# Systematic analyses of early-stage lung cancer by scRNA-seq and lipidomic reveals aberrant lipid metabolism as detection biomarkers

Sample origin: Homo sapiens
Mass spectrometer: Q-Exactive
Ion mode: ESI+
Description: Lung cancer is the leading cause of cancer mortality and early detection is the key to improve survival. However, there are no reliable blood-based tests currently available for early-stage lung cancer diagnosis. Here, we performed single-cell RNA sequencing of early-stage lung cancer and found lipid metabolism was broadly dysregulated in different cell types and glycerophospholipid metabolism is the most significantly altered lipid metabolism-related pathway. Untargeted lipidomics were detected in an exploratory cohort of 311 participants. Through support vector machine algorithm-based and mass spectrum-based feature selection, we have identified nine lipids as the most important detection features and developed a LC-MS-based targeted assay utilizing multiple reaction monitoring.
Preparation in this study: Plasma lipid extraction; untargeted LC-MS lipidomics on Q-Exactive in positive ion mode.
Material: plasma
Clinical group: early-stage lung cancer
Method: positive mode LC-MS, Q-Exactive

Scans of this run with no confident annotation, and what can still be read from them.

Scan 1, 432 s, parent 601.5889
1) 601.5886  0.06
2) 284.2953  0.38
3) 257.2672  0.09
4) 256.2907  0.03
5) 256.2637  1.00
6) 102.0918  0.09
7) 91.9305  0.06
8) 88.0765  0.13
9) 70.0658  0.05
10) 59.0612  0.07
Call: Fragments with one fitting formula: 88.0765 C4H10NO+, 70.0658 C4H8N+, 59.0612 C2H7N2+. Ranked ion formulas (unconfirmed): C36H77N2O4+ (score 0.24, explains 71%). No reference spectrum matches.

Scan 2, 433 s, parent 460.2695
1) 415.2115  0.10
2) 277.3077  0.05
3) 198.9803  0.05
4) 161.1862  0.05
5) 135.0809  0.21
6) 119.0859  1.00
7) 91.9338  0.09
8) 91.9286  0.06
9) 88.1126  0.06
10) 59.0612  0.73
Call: Fragments with one fitting formula: 119.0859 C9H11+, 88.1126 C5H14N+, 59.0612 C2H7N2+. No formula scored well. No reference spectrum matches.

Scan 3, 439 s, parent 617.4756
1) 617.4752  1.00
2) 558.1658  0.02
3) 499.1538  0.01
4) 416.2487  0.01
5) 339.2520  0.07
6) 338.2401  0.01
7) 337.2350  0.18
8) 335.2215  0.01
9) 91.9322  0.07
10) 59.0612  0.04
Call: Likely formula C36H66O6 ([M+Na]+, ion C36H66NaO6+).
Peak formulas, by exact mass: 337.2350 C18H34NaO4+; 617.4752 precursor

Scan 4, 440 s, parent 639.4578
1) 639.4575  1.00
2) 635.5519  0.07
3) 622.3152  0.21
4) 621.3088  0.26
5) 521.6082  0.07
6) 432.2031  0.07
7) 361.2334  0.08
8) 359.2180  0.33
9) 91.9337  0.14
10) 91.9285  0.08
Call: No formula scored well. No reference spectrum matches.

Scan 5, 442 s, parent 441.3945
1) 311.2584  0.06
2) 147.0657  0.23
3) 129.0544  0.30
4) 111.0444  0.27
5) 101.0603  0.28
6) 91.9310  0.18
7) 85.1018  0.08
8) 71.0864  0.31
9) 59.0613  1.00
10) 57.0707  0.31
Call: Likely formula C27H52O4 ([M+H]+, ion C27H53O4+). Class: Fatty Acyls.
Peak formulas, by exact mass: 57.0707 C4H9+; 71.0864 C5H11+; 85.1018 C6H13+; 101.0603 C5H9O2+; 111.0444 C6H7O2+; 129.0544 C6H9O3+; 147.0657 C6H11O4+; 311.2584 C19H35O3+ loss of C8H18O
Candidates for C27H52O4 [M+H]+, with the chance of each: CCCCCCCCCCCCCOC(=O)CCCCC(=O)OCCCCCCCC (in silico), p=14%; something else, p=86%

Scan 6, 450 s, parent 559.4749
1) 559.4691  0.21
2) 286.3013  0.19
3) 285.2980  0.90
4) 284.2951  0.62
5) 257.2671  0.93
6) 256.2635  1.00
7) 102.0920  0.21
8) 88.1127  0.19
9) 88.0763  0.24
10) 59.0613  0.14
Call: Fragments with one fitting formula: 88.1127 C5H14N+, 88.0763 C4H10NO+, 59.0613 C2H7N2+. No formula scored well. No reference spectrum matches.

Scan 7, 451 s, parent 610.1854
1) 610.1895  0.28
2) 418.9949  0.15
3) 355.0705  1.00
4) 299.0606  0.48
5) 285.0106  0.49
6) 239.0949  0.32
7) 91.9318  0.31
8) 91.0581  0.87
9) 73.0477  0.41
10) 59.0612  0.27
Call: Reads as siloxane background ion.

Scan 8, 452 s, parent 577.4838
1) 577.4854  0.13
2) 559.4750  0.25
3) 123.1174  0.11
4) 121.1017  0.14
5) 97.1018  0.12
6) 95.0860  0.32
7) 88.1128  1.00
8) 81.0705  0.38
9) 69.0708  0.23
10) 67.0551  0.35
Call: Best ion formula, uncertain: C36H65O5+. This ion alone may not settle the call.
Peak formulas, by exact mass: 67.0551 C5H7+; 69.0708 C5H9+; 81.0705 C6H9+; 95.0860 C7H11+; 97.1018 C7H13+; 121.1017 C9H13+; 123.1174 C9H15+; 559.4750 C36H63O4+ loss of H2O; 577.4854 precursor

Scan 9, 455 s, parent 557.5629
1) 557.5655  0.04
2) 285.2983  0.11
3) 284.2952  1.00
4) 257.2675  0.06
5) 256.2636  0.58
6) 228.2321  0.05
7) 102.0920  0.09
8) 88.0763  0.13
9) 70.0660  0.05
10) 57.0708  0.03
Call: Ranked ion formulas (unconfirmed): C34H73N2O3+ (score 0.69, explains 81%). If right, neutral C34H72N2O3, [M+H]+. Under C34H73N2O3+: peaks explained: 284.2952 C18H38NO+, 256.2636 C16H34NO+, 228.2321 C14H30NO+, 102.0920 C5H12NO+, 88.0763 C4H10NO+, 70.0660 C4H8N+. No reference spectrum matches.

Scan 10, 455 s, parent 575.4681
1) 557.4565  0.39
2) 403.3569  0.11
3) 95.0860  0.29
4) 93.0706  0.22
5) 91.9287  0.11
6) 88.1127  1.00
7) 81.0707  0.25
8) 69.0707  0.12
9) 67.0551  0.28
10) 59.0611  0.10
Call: Neutral losses: H2O to 557.4565. Fragments with one fitting formula: 95.0860 C7H11+, 93.0706 C7H9+, 88.1127 C5H14N+, 81.0707 C6H9+, 69.0707 C5H9+, 67.0551 C5H7+, 59.0611 C2H7N2+. Ranked ion formulas (unconfirmed): C37H59N4O+ (score 0.13, explains 89%). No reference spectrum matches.

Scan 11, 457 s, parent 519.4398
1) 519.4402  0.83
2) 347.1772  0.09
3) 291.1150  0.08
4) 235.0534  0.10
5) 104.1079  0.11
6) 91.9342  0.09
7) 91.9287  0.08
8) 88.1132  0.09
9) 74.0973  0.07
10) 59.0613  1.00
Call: Ion formula C31H60NaO4+; adduct and structure open. This ion alone may not settle the call. Much of the strong signal is not assigned to this ion.

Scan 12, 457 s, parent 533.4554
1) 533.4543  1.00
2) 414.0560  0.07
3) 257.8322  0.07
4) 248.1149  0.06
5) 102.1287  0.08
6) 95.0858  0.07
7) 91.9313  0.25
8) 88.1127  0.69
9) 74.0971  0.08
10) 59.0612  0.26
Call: Ion formula C32H62NaO4+; adduct and structure open. This ion alone may not settle the call. Much of the strong signal is not assigned to this ion.

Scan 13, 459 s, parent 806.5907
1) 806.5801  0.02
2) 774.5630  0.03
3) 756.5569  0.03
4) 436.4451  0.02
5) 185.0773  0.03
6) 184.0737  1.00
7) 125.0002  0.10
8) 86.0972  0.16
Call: Tentatively the lipid PC 35:1;O2 (C43H84NO10P, [M+H]+).
Peak formulas, by exact mass: 86.0972 C5H12N+; 125.0002 C2H6O4P+

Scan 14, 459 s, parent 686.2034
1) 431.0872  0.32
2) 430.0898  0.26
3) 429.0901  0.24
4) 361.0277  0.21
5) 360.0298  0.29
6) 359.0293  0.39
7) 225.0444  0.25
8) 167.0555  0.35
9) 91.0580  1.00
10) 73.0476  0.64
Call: Reads as siloxane background ion.

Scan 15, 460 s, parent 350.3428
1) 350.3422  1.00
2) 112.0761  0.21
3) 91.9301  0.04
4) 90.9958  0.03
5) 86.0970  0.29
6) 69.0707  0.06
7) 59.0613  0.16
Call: Likely formula C23H43NO ([M+H]+, ion C23H44NO+). Class: Piperidines.
Peak formulas, by exact mass: 69.0707 C5H9+; 86.0970 C5H12N+; 112.0761 C6H10NO+; 350.3422 precursor

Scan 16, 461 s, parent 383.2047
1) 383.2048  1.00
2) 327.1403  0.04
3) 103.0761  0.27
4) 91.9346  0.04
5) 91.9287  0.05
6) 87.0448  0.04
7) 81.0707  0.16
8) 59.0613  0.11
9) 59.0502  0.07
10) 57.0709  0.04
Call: Likely Tributyl citrate, CCCCOC(=O)CC(O)(CC(=O)OCCCC)C(=O)OCCCC (C18H32O7, [M+Na]+). This scan alone may not settle the call.
Peak formulas, by exact mass: 57.0709 C4H9+ (*CCCC); 59.0502 C3H7O+; 81.0707 C6H9+; 87.0448 C4H7O2+; 103.0761 C5H11O2+ (*C(=O)OCCCC); 327.1403 C14H24NaO7+ loss of C4H8; 383.2048 precursor
Candidates for C18H32O7 [M+Na]+, with the chance of each: Tributyl citrate, CCCCOC(=O)CC(O)(CC(=O)OCCCC)C(=O)OCCCC, p=72%; something else, p=28%

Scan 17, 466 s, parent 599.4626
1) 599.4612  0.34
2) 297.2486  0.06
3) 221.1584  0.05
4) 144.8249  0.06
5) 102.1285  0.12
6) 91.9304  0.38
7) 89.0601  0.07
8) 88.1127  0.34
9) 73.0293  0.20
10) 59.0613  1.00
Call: Best ion formula, uncertain: C36H64NaO5+. This ion alone may not settle the call. Much of the strong signal is not assigned to this ion.

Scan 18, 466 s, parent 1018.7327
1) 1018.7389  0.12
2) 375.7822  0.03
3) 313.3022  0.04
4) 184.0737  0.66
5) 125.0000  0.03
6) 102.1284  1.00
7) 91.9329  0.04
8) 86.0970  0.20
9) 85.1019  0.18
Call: Fragments with one fitting formula: 102.1284 C6H16N+, 86.0970 C5H12N+, 85.1019 C6H13+. No formula scored well. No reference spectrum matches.

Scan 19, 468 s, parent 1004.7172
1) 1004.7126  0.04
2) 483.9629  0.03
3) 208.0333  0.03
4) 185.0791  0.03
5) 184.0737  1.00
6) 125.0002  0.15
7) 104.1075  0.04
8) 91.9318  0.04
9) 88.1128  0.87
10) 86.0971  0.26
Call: Fragments with one fitting formula: 88.1128 C5H14N+, 86.0971 C5H12N+. No formula scored well. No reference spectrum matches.

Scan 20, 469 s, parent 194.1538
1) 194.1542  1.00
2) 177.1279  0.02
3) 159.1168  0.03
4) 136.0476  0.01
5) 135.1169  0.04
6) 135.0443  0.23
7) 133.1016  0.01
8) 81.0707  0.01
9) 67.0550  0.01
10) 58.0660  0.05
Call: Likely formula C12H19NO ([M+H]+, ion C12H20NO+).

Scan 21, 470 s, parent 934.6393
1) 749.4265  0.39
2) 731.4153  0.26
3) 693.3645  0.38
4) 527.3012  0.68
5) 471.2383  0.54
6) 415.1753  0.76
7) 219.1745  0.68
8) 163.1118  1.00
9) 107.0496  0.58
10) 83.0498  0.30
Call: Likely CC(C)(C)c1cc(CCC(=O)OCC(CO)(COC(=O)CCc2cc(C(C)(C)C)c(O)c(C(C)(C)C)c2)COC(=O)CCc2cc(C(C)(C)C)c(O)c(C(C)(C)C)c2)cc(C(C)(C)C)c1O (C56H84O10, [M+NH4]+).
Peak formulas, by exact mass: 83.0498 C5H7O+; 107.0496 C7H7O+ hydroxybenzyl; 163.1118 C11H15O+; 219.1745 C15H23O+ (*Cc1cc(C(C)(C)C)c(O)c(C(C)(C)C)c1); 415.1753 C23H27O7+; 471.2383 C27H35O7+; 527.3012 C31H43O7+; 693.3645 C40H53O10+; 749.4265 C44H61O10+ loss of C12H27N
Candidates for C56H84O10 [M+NH4]+, with the chance of each: CC(C)(C)c1cc(CCC(=O)OCC(CO)(COC(=O)CCc2cc(C(C)(C)C)c(O)c(C(C)(C)C)c2)COC(=O)CCc2cc(C(C)(C)C)c(O)c(C(C)(C)C)c2)cc(C(C)(C)C)c1O, p=75%; something else, p=25%

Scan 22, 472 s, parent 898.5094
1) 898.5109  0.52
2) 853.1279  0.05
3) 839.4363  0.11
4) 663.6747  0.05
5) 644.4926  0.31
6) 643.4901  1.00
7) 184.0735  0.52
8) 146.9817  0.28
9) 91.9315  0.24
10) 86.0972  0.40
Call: Neutral losses: C3H9N to 839.4363. Fragments with one fitting formula: 86.0972 C5H12N+. No formula scored well. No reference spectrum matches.

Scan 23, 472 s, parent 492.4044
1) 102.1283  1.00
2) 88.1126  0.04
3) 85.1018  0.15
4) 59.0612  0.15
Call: Best ion formula, uncertain: C30H54NO4+.
Peak formulas, by exact mass: 85.1018 C6H13+

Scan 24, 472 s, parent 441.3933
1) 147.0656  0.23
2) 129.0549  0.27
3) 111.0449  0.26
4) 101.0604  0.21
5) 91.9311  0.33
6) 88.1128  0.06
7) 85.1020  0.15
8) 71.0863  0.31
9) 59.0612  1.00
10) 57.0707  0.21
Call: Likely formula C27H52O4 ([M+H]+, ion C27H53O4+). Class: Fatty Acyls.
Peak formulas, by exact mass: 57.0707 C4H9+; 71.0863 C5H11+; 85.1020 C6H13+; 101.0604 C5H9O2+; 111.0449 C6H7O2+; 129.0549 C6H9O3+; 147.0656 C6H11O4+
Candidates for C27H52O4 [M+H]+, with the chance of each: CCCCCCCCCCCCCOC(=O)CCCCC(=O)OCCCCCCCC (in silico), p=14%; something else, p=86%

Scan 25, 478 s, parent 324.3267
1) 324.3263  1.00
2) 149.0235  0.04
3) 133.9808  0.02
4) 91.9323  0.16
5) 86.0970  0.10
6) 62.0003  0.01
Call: Best ion formula, uncertain: C21H42NO+.

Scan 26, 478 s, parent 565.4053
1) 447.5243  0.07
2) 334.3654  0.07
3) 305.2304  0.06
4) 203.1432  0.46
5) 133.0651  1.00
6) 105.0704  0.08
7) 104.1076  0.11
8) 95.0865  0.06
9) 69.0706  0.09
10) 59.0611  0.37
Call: Likely Canthaxanthin (Euglenanone), CC(C=CC=C(C)C=CC1=C(C)C(=O)CCC1(C)C)=CC=CC=C(C)C=CC=C(C)C=CC1=C(C)C(=O)CCC1(C)C (C40H52O2, [M+H]+). Class: Prenol lipids.
Peak formulas, by exact mass: 69.0706 C5H9+; 95.0865 C7H11+; 105.0704 C8H9+; 133.0651 C9H9O+; 203.1432 C14H19O+ (*C=C(C)C=CC1=C(C)C(=O)CCC1(C)C); 305.2304 C23H29+
Candidates for C40H52O2 [M+H]+, with the chance of each: Canthaxanthin (Euglenanone), CC(C=CC=C(C)C=CC1=C(C)C(=O)CCC1(C)C)=CC=CC=C(C)C=CC=C(C)C=CC1=C(C)C(=O)CCC1(C)C, p=78%; CC(C=CC=C(C)C=CC1=CC(=O)C(C)CC1(C)C)=CC=CC=C(C)C=CC=C(C)C=CC1=C(C)C(=O)CCC1(C)C, p=5%; something else, p=17%

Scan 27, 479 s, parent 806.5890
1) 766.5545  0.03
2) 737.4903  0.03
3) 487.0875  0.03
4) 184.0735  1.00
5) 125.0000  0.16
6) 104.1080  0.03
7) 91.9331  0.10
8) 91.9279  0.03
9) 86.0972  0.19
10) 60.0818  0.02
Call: Tentatively the lipid PC 35:1;O2 (C43H84NO10P, [M+H]+).
Peak formulas, by exact mass: 86.0972 C5H12N+; 125.0000 C2H6O4P+

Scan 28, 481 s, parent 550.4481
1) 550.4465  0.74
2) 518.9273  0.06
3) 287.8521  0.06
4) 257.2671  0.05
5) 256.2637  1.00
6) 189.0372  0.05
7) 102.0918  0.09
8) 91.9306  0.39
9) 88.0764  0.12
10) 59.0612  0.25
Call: Fragments with one fitting formula: 88.0764 C4H10NO+, 59.0612 C2H7N2+. No formula scored well. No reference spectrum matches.

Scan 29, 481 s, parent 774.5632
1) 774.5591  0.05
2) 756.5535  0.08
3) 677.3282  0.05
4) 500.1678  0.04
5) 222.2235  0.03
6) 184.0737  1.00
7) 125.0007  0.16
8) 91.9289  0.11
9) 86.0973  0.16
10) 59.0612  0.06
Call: Likely formula C42H80NO9P ([M+H]+, ion C42H81NO9P+). Class: Glycerophospholipids.
Peak formulas, by exact mass: 86.0973 C5H12N+; 125.0007 C2H6O4P+; 756.5535 C42H79NO8P+ loss of H2O; 774.5591 precursor

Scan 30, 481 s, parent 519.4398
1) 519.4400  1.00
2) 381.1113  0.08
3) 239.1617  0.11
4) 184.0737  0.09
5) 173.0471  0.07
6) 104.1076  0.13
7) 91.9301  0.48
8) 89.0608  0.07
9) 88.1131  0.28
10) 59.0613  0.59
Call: Ion formula C31H60NaO4+; adduct and structure open. This ion alone may not settle the call. Much of the strong signal is not assigned to this ion.

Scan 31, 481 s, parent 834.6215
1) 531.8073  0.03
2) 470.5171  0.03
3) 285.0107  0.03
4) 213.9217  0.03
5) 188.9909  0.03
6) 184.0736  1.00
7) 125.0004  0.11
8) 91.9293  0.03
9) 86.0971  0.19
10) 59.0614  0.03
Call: Likely formula C45H88NO10P ([M+H]+, ion C45H89NO10P+). Class: Glycerophospholipids.
Peak formulas, by exact mass: 86.0971 C5H12N+; 125.0004 C2H6O4P+

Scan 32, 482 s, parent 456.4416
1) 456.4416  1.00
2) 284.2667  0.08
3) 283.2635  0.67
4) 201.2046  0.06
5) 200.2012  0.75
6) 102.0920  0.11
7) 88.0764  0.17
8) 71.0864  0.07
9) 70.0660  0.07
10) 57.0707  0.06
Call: Best ion formula, uncertain: C28H58NO3+.
Peak formulas, by exact mass: 57.0707 C4H9+; 71.0864 C5H11+; 200.2012 C12H26NO+; 283.2635 C18H35O2+ loss of C10H23NO; 456.4416 precursor

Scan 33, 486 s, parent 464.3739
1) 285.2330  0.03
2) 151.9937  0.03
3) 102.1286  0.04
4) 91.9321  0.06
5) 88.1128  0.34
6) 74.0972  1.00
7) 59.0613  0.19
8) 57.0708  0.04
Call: Best ion formula, uncertain: C28H50NO4+. This scan alone may not settle the call.
Peak formulas, by exact mass: 74.0972 C4H12N+; 88.1128 C5H14N+

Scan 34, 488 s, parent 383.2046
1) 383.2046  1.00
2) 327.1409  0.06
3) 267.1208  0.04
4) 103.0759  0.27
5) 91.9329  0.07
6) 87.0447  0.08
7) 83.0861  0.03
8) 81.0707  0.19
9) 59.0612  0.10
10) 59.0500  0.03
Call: Likely Tributyl citrate, CCCCOC(=O)CC(O)(CC(=O)OCCCC)C(=O)OCCCC (C18H32O7, [M+Na]+). Class: Carboxylic acids and derivatives. This ion alone may not settle the call.
Peak formulas, by exact mass: 59.0500 C3H7O+; 81.0707 C6H9+; 83.0861 C6H11+; 87.0447 C4H7O2+; 103.0759 C5H11O2+ (*C(=O)OCCCC); 267.1208 C12H20NaO5+ loss of C6H12O2; 327.1409 C14H24NaO7+ loss of C4H8; 383.2046 precursor
